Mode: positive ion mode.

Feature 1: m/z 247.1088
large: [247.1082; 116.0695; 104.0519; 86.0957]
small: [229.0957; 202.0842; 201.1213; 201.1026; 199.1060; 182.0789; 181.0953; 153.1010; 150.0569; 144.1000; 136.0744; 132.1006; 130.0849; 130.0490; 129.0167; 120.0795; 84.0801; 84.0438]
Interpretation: Likely Methionylproline, CSCCC(N)C(=O)N1CCCC1C(=O)O or a close isomer (C10H18N2O3S, [M+H]+). Likely class: Carboxylic acids and derivatives. Estimated probability 0.73. tR 42 s.
Fragment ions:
- 84.0438: C4H6NO+ loss of C6H13NO2S
- 84.0801: C5H10N+ loss of C5H9NO3S
- 86.0957: C5H12N+ loss of C5H7NO3S
- 104.0519: C4H10NS+ loss of C6H9NO3
- 116.0695: C5H10NO2+ loss of C5H9NOS
- 120.0795: C8H10N+ loss of C2H9NO3S
- 130.0490: C5H8NO3+ loss of C5H11NS
- 130.0849: C6H12NO2+ loss of C4H7NOS
- 132.1006: C6H14NO2+ loss of C4H5NOS
- 136.0744: C8H10NO+ loss of C2H9NO2S
- 144.1000: C7H14NO2+ loss of C3H5NOS
- 150.0569: C5H12NO2S+ loss of C5H7NO
- 153.1010: C8H13N2O+ loss of C2H6O2S
- 181.0953: C9H13N2O2+ loss of CH6OS
- 182.0789: C9H12NO3+ loss of CH7NS
- 199.1060: C9H15N2O3+ loss of CH4S
- 201.1213: C9H17N2O3+ loss of CH2S
- 247.1082: precursor
Structure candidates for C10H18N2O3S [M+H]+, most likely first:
- Methionylproline, CSCCC(N)C(=O)N1CCCC1C(=O)O: 0.73
- other: 0.27

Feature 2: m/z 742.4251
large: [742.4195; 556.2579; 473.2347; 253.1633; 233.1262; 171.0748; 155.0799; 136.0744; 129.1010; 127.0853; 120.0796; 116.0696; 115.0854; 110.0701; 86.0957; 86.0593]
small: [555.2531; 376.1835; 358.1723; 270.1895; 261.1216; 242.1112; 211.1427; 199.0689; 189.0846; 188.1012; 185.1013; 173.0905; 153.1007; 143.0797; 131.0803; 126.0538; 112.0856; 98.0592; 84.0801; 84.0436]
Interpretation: Low-mass fragments fit 173.0905 C7H13N2O3+, 171.0748 C7H11N2O3+, 155.0799 C7H11N2O2+, 153.1007 C8H13N2O+, 143.0797 C6H11N2O2+, 136.0744 C8H10NO+, 131.0803 C5H11N2O2+, 129.1010 C6H13N2O+, 127.0853 C6H11N2O+, 126.0538 C6H8NO2+, 120.0796 C8H10N+, 116.0696 C5H10NO2+, 115.0854 C5H11N2O+, 112.0856 C5H10N3+, 110.0701 C5H8N3+, 98.0592 C5H8NO+, 86.0957 C5H12N+, 86.0593 C4H8NO+, 84.0801 C5H10N+, 84.0436 C4H6NO+. Commonly read as 136.0744 (tyrosine immonium), 120.0796 (phenylalanine immonium), 110.0701 (histidine immonium), though other structures fit. tR 121 s.

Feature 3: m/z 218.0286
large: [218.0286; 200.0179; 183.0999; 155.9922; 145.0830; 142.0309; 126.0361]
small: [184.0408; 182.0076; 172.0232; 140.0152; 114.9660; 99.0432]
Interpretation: Ion C8H12NO2S2+, likely [M+H]+ of C8H11NO2S2; structure open. Estimated probability 0.76. tR 90 s.
Fragment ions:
- 99.0432: C5H7O2+ loss of C3H5NS2
- 114.9660: C4H3S2+ loss of C4H9NO2
- 126.0361: C6H8NS+ loss of C2H4O2S
- 140.0152: C6H6NOS+ loss of C2H6OS
- 142.0309: C6H8NOS+ loss of C2H4OS
- 155.9922: C6H6NS2+ loss of C2H6O2
- 172.0232: C7H10NS2+ loss of CH2O2
- 182.0076: C8H8NS2+ loss of 2 H2O
- 184.0408: C8H10NO2S+ loss of H2S
- 200.0179: C8H10NOS2+ loss of H2O
- 218.0286: precursor

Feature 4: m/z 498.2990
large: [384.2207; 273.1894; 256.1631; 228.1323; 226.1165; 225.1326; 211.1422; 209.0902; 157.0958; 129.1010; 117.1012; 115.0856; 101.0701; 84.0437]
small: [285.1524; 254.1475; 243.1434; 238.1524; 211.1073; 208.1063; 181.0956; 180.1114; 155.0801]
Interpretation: Ion C22H40N7O6+, likely [M+H]+ of C22H39N7O6; structure open. Estimated probability 0.70. tR 47 s.
Fragment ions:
- 84.0437: C4H6NO+
- 101.0701: C4H9N2O+
- 115.0856: C5H11N2O+
- 117.1012: C5H13N2O+
- 129.1010: C6H13N2O+
- 155.0801: C7H11N2O2+
- 157.0958: C7H13N2O2+
- 180.1114: C9H14N3O+
- 181.0956: C9H13N2O2+
- 208.1063: C10H14N3O2+
- 209.0902: C10H13N2O3+
- 211.1422: C11H19N2O2+
- 225.1326: C10H17N4O2+
- 226.1165: C10H16N3O3+
- 228.1323: C10H18N3O3+
- 238.1524: C12H20N3O2+
- 243.1434: C10H19N4O3+
- 254.1475: C12H20N3O3+
- 256.1631: C12H22N3O3+
- 273.1894: C12H25N4O3+
- 285.1524: C12H21N4O4+
- 384.2207: C17H30N5O5+ loss of C5H10N2O

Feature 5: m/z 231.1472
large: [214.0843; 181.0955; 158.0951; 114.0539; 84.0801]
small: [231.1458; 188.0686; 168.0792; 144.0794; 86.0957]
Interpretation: Ion formula probably C14H19N2O+. Estimated probability 0.79. tR 97 s.
Fragment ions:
- 84.0801: C5H10N+ loss of C9H9NO
- 86.0957: C5H12N+ loss of C9H7NO
- 144.0794: C10H10N+ loss of C4H9NO
- 158.0951: C11H12N+ loss of C3H7NO
- 168.0792: C12H10N+ loss of C2H9NO
- 231.1458: precursor
Structure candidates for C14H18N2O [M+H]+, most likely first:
- 4-HO-MPMI, CN1CCCC1Cc1c[nH]c2cccc(O)c12: 0.16
- other: 0.84

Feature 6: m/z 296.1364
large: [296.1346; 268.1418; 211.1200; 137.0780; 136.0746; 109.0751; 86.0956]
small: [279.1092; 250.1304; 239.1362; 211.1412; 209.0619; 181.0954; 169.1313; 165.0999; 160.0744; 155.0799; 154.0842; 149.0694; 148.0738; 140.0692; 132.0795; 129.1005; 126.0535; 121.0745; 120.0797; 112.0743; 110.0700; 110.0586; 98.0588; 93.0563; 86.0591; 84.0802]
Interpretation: Neutral losses: CO to 268.1418, CH2O2 to 250.1304. Low-mass fragments fit 155.0799 C7H11N2O2+, 140.0692 C7H10NO2+, 136.0746 C8H10NO+, 132.0795 C9H10N+, 126.0535 C6H8NO2+, 121.0745 C7H9N2+, 120.0797 C8H10N+, 112.0743 C6H10NO+, 110.0586 C6H8NO+, 109.0751 C6H9N2+, 98.0588 C5H8NO+, 86.0956 C5H12N+, 84.0802 C5H10N+. Commonly read as 136.0746 (tyrosine immonium), 120.0797 (phenylalanine immonium), 86.0956 (leucine or isoleucine immonium), though other structures fit. tR 116 s.

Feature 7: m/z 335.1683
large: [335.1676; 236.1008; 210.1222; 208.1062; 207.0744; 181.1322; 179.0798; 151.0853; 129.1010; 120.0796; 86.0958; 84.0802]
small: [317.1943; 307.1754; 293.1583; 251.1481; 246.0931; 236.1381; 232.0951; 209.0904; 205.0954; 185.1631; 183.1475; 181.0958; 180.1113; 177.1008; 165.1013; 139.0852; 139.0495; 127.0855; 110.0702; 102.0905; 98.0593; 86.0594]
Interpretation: Ion C16H23N4O4+, likely [M+H]+ of C16H22N4O4; structure open. Estimated probability 0.76. tR 111 s.
Fragment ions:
- 84.0802: C5H10N+
- 86.0594: C4H8NO+
- 86.0958: C5H12N+
- 98.0593: C5H8NO+
- 102.0905: C5H12NO+
- 110.0702: C5H8N3+
- 120.0796: C8H10N+
- 127.0855: C6H11N2O+
- 129.1010: C6H13N2O+
- 139.0495: C6H7N2O2+ loss of C10H16N2O2
- 139.0852: C7H11N2O+ loss of C9H12N2O3
- 151.0853: C8H11N2O+ loss of C8H12N2O3
- 165.1013: C9H13N2O+ loss of C7H10N2O3
- 177.1008: C10H13N2O+ loss of C6H10N2O3
- 179.0798: C9H11N2O2+ loss of C7H12N2O2
- 180.1113: C9H14N3O+ loss of C7H9NO3
- 181.0958: C9H13N2O2+ loss of C7H10N2O2
- 181.1322: C10H17N2O+ loss of C6H6N2O3
- 183.1475: C10H19N2O+ loss of C6H4N2O3
- 205.0954: C11H13N2O2+ loss of C5H10N2O2
- 207.0744: C10H11N2O3+ loss of C6H12N2O
- 208.1062: C10H14N3O2+ loss of C6H9NO2
- 209.0904: C10H13N2O3+ loss of C6H10N2O
- 210.1222: C10H16N3O2+ loss of C6H7NO2
- 232.0951: C13H14NO3+ loss of C3H9N3O
- 236.1008: C11H14N3O3+ loss of C5H9NO
- 236.1381: C12H18N3O2+ loss of C4H5NO2
- 251.1481: C12H19N4O2+ loss of C4H4O2
- 293.1583: C14H21N4O3+ loss of C2H2O
- 335.1676: precursor

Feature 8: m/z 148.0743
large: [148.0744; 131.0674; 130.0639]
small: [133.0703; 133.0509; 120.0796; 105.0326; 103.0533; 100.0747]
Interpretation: Composition C9H10NO+; not identified further. Estimated probability 0.99. tR 77 s.
Fragment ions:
- 103.0533: C8H7+ loss of CH3NO
- 105.0326: C7H5O+ loss of C2H5N
- 120.0796: C8H10N+ loss of CO
- 130.0639: C9H8N+ loss of H2O
- 133.0509: C8H7NO+•
- 148.0744: precursor

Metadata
Organism or sample type: Homo sapiens
MS platform: Q Exactive
Preparation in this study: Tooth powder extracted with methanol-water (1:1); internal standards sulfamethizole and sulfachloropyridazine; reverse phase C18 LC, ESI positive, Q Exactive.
Extract: methanol-water (1:1)
Method: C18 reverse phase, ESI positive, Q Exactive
Material: tooth powder
Clinical group: no disease reported
Project: phase2 1000 teeth
